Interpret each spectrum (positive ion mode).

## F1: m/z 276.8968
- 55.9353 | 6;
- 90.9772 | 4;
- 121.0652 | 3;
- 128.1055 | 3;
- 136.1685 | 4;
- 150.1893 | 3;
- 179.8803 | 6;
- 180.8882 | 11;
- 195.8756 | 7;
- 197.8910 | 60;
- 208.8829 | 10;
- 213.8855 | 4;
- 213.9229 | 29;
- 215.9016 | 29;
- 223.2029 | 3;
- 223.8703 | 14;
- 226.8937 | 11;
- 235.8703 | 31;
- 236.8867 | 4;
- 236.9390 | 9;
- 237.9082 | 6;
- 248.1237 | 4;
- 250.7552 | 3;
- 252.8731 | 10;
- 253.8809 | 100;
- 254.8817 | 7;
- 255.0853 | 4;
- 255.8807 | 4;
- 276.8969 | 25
Likely inorganic or metal-containing ion. Confidence 0.80. Retention 0.8 min.

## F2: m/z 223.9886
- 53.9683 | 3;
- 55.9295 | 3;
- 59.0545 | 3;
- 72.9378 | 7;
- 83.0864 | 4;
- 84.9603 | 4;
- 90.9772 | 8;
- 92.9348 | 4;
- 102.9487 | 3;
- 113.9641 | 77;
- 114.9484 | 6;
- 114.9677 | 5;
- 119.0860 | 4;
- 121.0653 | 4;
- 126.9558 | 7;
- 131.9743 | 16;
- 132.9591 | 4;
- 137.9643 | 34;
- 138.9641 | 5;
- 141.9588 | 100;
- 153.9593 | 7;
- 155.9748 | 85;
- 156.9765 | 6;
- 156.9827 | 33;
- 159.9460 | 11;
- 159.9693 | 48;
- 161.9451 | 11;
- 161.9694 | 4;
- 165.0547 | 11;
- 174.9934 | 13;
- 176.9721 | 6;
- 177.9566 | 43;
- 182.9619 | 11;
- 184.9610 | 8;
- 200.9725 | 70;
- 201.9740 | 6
Likely inorganic or metal-containing ion. Confidence 0.80. Retention 0.8 min.

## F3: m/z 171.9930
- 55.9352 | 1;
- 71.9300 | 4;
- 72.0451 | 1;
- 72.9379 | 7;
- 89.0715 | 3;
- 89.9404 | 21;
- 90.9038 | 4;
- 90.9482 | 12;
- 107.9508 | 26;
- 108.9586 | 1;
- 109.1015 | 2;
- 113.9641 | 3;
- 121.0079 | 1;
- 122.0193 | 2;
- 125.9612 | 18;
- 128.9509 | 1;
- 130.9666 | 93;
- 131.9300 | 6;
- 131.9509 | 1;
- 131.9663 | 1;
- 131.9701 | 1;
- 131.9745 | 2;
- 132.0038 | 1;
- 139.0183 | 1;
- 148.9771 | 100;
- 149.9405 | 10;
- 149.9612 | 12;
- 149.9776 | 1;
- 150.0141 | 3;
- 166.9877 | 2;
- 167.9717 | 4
Likely inorganic or metal-containing ion. Confidence 0.80. Retention 0.8 min.

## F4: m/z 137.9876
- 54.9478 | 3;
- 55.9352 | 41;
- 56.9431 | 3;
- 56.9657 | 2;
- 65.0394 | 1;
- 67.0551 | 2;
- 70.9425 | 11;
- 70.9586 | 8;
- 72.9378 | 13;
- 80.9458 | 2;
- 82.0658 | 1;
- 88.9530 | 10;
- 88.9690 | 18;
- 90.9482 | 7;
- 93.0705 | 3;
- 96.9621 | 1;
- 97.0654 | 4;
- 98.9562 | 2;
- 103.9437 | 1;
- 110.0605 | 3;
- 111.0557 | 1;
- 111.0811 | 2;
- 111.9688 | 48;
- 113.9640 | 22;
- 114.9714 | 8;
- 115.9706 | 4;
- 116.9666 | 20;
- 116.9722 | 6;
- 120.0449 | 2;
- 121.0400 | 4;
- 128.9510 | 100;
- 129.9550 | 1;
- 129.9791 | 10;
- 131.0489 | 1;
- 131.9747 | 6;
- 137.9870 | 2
Likely inorganic or metal-containing ion. Confidence 0.80. Retention 0.9 min.

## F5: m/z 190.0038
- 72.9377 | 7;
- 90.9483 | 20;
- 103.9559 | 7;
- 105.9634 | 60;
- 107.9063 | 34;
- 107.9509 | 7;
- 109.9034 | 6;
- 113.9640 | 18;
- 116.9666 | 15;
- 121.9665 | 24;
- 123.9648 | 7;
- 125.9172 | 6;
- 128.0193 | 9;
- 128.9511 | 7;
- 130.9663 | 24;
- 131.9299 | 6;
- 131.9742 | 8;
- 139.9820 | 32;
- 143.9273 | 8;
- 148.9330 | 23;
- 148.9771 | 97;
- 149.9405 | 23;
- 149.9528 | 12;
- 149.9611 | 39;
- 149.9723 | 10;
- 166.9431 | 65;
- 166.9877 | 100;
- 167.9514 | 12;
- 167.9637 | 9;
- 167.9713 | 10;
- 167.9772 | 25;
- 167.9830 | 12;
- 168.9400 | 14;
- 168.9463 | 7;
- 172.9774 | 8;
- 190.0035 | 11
Likely inorganic or metal-containing ion. Confidence 0.80. Retention 0.9 min.

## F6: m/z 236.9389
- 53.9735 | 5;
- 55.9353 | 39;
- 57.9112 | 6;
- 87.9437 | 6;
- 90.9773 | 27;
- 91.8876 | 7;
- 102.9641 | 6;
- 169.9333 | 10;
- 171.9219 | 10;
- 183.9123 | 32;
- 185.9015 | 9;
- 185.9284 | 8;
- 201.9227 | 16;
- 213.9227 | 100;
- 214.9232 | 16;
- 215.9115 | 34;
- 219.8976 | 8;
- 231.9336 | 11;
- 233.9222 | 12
Likely inorganic or metal-containing ion. Confidence 0.80. Retention 0.9 min.

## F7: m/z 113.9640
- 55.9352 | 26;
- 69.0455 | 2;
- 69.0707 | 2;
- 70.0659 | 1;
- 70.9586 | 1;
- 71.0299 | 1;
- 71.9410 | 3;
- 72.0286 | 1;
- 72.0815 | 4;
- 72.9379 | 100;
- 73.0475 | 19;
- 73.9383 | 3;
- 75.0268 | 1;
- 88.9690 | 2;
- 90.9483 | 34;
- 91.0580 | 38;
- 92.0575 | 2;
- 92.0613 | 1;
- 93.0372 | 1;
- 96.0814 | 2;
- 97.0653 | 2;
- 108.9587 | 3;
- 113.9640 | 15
Likely iron adduct ion: FeC2H4NO+. Confidence 0.97. Retention 0.9 min.

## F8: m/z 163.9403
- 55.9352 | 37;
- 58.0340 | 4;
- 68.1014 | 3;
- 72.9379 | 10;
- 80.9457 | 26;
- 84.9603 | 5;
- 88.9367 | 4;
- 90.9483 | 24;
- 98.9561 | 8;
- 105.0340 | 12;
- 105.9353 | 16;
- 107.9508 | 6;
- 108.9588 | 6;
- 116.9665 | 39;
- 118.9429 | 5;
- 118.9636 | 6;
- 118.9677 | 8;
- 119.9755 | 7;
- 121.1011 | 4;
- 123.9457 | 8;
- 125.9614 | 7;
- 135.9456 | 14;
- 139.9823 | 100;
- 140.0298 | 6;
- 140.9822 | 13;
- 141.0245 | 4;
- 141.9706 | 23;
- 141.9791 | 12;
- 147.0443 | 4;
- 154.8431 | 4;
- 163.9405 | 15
Likely inorganic or metal-containing ion. Confidence 0.80. Retention 0.9 min.

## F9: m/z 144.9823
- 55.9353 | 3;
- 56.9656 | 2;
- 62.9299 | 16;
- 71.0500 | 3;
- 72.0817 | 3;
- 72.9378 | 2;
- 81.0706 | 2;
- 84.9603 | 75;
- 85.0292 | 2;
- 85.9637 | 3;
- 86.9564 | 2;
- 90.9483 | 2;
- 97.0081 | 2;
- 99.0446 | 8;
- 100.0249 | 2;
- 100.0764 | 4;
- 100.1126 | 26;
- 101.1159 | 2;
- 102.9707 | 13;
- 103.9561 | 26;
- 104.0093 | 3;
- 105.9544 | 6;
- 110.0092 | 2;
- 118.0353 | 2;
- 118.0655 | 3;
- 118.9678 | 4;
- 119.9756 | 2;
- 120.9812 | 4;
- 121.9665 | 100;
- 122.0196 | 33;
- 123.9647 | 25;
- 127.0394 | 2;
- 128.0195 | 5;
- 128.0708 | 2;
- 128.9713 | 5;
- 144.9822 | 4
Likely inorganic or metal-containing ion. Confidence 0.80. Retention 0.9 min.

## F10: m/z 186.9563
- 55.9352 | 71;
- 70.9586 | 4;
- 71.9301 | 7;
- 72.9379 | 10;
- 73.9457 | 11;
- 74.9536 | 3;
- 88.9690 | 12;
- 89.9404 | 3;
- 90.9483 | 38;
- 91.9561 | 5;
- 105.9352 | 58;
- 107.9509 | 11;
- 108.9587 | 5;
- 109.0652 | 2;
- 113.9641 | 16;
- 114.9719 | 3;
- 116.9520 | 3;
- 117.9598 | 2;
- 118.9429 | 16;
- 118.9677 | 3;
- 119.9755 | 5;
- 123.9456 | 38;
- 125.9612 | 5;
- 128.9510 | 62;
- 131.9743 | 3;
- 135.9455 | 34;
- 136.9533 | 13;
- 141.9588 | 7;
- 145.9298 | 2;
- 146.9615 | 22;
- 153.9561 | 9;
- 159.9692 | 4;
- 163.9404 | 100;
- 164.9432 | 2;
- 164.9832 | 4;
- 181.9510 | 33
Likely inorganic or metal-containing ion. Confidence 0.80. Retention 0.9 min.

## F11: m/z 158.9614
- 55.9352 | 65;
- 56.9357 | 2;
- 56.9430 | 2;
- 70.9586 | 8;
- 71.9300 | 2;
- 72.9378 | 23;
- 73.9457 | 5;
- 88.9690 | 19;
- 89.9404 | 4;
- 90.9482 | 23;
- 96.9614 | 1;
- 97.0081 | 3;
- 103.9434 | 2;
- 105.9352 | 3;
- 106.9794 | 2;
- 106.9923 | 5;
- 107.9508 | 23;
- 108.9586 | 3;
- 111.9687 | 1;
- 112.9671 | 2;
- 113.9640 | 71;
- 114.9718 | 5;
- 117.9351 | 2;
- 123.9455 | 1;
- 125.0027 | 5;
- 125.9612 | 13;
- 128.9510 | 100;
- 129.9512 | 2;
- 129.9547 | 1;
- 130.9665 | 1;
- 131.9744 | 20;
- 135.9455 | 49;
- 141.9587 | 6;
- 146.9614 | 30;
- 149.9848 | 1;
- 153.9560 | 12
Likely inorganic or metal-containing ion. Confidence 0.80. Retention 0.9 min.

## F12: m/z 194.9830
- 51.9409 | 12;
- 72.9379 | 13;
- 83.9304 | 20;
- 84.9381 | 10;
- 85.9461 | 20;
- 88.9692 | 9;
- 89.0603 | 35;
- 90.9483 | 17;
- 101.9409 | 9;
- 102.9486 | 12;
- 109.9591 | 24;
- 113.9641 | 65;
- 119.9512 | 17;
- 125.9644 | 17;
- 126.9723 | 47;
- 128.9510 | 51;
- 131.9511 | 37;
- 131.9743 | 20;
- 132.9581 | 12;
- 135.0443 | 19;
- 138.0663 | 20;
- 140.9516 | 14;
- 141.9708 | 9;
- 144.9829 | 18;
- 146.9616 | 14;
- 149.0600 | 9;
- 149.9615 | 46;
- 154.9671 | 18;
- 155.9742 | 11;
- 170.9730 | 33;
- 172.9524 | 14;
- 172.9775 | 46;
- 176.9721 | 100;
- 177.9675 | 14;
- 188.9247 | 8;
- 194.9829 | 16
Likely inorganic or metal-containing ion. Confidence 0.80. Retention 1.0 min.

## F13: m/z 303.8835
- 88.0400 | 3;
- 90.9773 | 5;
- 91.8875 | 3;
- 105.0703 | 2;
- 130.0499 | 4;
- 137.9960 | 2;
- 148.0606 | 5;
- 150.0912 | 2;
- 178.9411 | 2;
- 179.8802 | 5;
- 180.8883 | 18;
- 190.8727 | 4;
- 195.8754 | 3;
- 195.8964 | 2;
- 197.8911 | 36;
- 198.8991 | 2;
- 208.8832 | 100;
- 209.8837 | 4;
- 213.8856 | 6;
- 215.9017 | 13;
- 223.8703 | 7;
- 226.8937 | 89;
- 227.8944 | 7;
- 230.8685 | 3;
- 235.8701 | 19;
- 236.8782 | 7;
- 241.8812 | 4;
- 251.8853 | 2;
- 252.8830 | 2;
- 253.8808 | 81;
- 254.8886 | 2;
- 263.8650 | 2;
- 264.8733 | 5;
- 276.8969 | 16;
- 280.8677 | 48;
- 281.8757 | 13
Likely inorganic or metal-containing ion. Confidence 0.80. Retention 1.0 min.

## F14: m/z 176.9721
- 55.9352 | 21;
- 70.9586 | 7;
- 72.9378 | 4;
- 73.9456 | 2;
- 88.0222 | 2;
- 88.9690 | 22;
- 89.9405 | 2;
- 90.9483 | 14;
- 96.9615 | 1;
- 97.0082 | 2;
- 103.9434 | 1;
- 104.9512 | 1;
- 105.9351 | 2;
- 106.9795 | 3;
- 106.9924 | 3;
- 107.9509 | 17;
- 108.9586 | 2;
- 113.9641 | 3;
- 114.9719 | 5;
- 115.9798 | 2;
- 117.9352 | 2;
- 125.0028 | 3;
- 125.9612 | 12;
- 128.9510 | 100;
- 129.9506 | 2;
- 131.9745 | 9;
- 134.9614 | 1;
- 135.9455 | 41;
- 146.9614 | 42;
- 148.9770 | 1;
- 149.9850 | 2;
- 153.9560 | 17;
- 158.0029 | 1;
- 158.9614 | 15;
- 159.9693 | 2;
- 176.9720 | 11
Likely inorganic or metal-containing ion. Confidence 0.80. Retention 1.0 min.

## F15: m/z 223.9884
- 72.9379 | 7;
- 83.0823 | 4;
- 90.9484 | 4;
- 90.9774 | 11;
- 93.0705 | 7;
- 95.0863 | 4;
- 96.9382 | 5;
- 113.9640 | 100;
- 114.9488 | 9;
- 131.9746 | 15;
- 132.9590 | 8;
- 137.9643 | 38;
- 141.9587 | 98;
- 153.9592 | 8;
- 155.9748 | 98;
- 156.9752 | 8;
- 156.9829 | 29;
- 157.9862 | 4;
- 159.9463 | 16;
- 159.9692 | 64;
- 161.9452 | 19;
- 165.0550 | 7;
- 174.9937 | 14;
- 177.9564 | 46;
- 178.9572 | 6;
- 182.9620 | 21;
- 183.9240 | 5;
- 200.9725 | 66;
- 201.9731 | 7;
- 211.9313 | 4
Likely inorganic or metal-containing ion. Confidence 0.80. Retention 1.0 min.

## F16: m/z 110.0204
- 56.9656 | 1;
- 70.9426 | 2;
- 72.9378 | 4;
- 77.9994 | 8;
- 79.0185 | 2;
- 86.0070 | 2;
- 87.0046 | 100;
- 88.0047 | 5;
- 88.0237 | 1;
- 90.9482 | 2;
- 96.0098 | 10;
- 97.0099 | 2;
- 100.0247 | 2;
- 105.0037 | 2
Likely magnesium adduct ion: MgC2H4N3O+. Confidence 0.92. Retention 1.0 min.

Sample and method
MS platform: Q Exactive
Study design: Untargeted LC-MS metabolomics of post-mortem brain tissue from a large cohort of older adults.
This injection: run type: blank
Title: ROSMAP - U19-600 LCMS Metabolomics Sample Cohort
Keywords: brain
Repository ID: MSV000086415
